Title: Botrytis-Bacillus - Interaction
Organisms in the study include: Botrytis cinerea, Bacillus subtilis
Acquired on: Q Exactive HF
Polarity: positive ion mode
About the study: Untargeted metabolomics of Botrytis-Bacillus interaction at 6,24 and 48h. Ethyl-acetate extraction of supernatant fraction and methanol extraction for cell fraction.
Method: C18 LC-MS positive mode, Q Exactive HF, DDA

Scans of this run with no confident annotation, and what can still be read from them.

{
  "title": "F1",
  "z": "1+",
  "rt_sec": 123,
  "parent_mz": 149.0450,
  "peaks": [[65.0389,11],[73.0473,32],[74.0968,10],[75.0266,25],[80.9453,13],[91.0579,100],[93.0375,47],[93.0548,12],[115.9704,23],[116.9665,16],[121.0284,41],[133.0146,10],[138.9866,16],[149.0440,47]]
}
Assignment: By mass alone: 93.0548 C3H9O3+.

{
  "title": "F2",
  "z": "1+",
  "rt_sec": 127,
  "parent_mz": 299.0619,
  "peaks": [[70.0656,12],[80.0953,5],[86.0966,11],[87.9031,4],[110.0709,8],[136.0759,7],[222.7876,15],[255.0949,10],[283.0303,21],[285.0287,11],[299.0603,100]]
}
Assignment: By mass alone: 86.0966 C5H12N+, 70.0656 C4H8N+. Possible markers: 86.0966 (leucine or isoleucine immonium), 70.0656 (proline immonium).

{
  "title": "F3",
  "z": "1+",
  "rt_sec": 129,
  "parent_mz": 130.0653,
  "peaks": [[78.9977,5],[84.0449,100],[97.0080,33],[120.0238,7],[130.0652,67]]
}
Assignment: Best ion formula, uncertain: C9H8N+. Some main peaks are unassigned, so the spectrum may be mixed.

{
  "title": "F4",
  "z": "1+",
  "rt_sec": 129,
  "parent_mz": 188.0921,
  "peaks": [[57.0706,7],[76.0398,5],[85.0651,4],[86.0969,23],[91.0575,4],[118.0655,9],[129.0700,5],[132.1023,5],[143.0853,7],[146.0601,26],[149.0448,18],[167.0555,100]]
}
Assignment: Likely siloxane background ion. Confidence 0.95.

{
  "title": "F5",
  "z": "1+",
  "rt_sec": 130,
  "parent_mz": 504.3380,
  "peaks": [[70.0656,14],[72.0813,4],[87.0444,12,"C4H7O2+"],[89.0602,100,"C4H9O2+"],[107.0709,6,"C4H11O3+"],[131.0697,5,"C6H11O3+"],[133.0861,58,"C6H13O3+"],[168.1708,5],[177.1120,16,"C8H17O4+"],[235.1689,4,"C15H23O2+"],[303.3229,8]]
}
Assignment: [M+NH4]+ of C22H46O11; best candidate, uncertain: CCOCCOCCOCCOCCOCCOCCOCCOCCOCCOCCO. Confidence 0.62.
Chance of each structure for C22H46O11 [M+NH4]+: CCOCCOCCOCCOCCOCCOCCOCCOCCOCCOCCO: 0.62 | OCCOCCOCCOCCOCCCCOCCOCCOCCOCCOCCO: 0.03 | not listed: 0.35

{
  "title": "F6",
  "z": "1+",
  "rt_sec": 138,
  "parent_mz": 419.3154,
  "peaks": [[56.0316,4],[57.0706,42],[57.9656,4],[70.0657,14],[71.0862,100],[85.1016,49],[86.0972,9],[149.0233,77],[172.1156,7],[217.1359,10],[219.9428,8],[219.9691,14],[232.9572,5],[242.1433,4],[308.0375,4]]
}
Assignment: By mass alone: 85.1016 C6H13+, 71.0862 C5H11+, 70.0657 C4H8N+.

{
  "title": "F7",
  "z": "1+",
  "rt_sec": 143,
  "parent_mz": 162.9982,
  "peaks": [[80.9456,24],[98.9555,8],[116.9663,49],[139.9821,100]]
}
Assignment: Likely inorganic or metal-containing ion. Confidence 0.80.

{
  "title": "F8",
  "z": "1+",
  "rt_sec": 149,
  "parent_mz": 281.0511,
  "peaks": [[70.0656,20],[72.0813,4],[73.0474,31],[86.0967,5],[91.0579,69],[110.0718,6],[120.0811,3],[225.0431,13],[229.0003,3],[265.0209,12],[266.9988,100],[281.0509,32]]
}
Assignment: Likely siloxane background ion. Confidence 0.95.

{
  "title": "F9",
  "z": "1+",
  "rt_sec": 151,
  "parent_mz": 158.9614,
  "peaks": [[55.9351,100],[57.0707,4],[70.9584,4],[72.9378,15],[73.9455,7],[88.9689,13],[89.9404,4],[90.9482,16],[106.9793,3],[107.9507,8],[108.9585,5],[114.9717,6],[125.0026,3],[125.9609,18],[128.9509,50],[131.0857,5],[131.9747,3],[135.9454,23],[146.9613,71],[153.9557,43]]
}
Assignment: Likely inorganic or metal-containing ion. Confidence 0.80.

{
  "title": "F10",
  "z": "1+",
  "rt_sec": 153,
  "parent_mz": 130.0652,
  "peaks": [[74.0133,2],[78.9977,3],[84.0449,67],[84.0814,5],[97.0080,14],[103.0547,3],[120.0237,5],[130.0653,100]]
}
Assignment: Best ion formula, uncertain: C9H8N+.

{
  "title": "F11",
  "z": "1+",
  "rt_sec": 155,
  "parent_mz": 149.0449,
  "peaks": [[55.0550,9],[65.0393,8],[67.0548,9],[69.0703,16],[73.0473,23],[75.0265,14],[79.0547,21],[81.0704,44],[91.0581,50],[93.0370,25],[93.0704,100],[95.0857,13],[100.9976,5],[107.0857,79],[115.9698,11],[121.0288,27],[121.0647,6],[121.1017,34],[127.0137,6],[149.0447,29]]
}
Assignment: By mass alone: 79.0547 C6H7+.

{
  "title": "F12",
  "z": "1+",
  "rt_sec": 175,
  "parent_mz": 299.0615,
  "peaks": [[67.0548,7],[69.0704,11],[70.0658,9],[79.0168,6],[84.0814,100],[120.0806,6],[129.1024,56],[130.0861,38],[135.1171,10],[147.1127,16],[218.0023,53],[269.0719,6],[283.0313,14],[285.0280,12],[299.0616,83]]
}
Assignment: Best ion formula, uncertain: C12H16N2O3PS+. This scan alone may not settle the call.

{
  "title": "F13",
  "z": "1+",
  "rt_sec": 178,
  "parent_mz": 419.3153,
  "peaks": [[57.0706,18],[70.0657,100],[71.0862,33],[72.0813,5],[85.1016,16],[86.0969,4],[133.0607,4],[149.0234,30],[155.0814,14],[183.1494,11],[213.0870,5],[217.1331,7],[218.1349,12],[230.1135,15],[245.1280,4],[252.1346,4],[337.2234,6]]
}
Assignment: By mass alone: 155.0814 C7H11N2O2+, 85.1016 C6H13+, 71.0862 C5H11+, 70.0657 C4H8N+. Possible markers: 70.0657 (proline immonium).

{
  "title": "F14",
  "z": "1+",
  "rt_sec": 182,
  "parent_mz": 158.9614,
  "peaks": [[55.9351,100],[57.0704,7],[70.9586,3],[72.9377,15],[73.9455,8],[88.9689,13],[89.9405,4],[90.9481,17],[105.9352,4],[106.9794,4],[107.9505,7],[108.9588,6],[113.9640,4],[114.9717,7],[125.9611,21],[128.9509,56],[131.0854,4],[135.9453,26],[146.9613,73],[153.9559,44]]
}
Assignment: Likely inorganic or metal-containing ion. Confidence 0.80.

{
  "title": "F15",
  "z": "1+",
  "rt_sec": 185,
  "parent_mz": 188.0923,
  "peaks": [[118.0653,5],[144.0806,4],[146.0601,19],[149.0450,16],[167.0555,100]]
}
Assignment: Likely siloxane background ion. Confidence 0.95.

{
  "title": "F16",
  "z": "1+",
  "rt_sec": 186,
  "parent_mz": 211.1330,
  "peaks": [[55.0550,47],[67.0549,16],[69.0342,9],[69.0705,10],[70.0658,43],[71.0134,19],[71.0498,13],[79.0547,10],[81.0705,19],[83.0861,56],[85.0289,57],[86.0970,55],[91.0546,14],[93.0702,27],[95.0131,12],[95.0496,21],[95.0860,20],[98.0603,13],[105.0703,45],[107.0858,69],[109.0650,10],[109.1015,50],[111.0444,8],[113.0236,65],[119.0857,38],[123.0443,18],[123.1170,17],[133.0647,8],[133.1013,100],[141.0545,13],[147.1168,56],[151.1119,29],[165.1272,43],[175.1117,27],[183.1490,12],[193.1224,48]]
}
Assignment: Neutral losses: H2O to 193.1224, CH2O2 to 165.1272, C2H4O2 to 151.1119, CH2O2 + H2O to 147.1168. By mass alone: 165.1272 C11H17O+, 151.1119 C10H15O+, 147.1168 C11H15+, 141.0545 C7H9O3+, 133.1013 C10H13+, 123.1170 C9H15+, 123.0443 C7H7O2+, 119.0857 C9H11+, 113.0236 C5H5O3+, 111.0444 C6H7O2+, 109.1015 C8H13+, 109.0650 C7H9O+, 107.0858 C8H11+, 105.0703 C8H9+, 95.0860 C7H11+, 95.0496 C6H7O+, 95.0131 C5H3O2+, 93.0702 C7H9+, 91.0546 C7H7+, 86.0970 C5H12N+, 85.0289 C4H5O2+, 83.0861 C6H11+, 81.0705 C6H9+, 79.0547 C6H7+, 71.0498 C4H7O+, 71.0134 C3H3O2+, 69.0705 C5H9+, 67.0549 C5H7+. Possible markers: 86.0970 (leucine or isoleucine immonium).
